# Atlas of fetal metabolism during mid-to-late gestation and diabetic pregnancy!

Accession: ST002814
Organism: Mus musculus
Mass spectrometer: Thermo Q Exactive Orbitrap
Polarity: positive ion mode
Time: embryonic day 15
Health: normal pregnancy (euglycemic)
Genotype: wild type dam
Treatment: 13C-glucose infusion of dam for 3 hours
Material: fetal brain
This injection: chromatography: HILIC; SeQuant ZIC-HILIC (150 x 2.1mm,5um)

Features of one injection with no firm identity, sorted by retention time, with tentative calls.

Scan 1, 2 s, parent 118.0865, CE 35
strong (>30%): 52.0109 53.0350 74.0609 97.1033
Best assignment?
Ion formula probably C5H12NO2+. Some main peaks are unassigned, so the spectrum may be mixed.

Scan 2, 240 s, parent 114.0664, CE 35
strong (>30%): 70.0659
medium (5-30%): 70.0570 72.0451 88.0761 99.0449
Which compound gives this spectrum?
Ion formula probably C4H8N3O+. A better scan would help confirm this.

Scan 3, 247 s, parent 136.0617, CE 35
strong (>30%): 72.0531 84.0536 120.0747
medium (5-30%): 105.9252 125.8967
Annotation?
Ion formula probably C5H6N5+. A better scan would help confirm this. Some main peaks are unassigned, so the spectrum may be mixed.
